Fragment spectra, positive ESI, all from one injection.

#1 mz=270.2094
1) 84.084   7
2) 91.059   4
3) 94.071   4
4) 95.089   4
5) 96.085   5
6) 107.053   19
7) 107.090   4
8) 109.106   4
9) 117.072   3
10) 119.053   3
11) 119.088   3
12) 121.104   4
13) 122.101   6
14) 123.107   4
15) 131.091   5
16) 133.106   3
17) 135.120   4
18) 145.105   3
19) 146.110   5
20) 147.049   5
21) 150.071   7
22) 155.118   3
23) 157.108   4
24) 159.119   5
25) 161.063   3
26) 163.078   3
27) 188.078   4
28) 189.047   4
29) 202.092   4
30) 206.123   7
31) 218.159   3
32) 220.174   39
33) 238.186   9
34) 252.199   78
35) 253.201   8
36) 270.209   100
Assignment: Precursor loses H2O to 252.199. tR 3.5 min.

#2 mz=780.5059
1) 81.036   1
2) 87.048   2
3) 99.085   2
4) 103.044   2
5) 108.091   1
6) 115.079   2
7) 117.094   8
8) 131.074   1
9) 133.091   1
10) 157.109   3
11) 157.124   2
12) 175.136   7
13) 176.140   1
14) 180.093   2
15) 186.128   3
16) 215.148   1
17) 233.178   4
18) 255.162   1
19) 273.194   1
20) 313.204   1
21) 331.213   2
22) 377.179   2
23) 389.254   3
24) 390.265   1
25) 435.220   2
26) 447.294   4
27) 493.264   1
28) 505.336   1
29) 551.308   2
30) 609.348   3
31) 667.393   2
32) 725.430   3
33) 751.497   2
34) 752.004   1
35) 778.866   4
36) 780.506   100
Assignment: Unassigned. tR 8.3 min.

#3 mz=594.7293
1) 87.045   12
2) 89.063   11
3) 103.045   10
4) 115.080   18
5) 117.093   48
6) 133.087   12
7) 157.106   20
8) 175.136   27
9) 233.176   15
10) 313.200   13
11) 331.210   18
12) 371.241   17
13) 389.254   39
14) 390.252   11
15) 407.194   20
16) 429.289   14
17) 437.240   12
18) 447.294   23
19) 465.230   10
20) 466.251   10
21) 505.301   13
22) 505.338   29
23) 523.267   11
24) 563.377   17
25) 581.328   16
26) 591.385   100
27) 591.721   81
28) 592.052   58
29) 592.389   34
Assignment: Unknown. tR 8.6 min.

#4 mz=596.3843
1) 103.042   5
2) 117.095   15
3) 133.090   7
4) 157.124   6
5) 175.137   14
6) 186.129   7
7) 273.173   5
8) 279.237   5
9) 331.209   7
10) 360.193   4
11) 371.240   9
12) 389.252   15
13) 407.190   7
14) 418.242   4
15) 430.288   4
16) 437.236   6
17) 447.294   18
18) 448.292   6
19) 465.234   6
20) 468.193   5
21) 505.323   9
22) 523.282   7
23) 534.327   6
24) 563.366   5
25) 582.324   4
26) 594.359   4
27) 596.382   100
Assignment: Precursor loses C3H9NO2 to 505.323. tR 8.6 min.

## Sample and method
Source: Mus musculus
Mass spectrometer: impact
Study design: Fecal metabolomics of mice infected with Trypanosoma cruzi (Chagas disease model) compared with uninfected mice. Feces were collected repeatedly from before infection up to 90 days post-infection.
Latitude and longitude as deposited: 32.84 N, 117.26 W
Extract: 50% methanol
Material: feces
Infection phase: post
Method: LC-MS C18 positive ESI, maXis Impact
Time: day 21 post-infection
Health: Chagas disease (infected)
Treatment: Trypanosoma cruzi infection (CL+Luc)
Tags: Chagas, fecal, Trypanosoma cruzi
Repository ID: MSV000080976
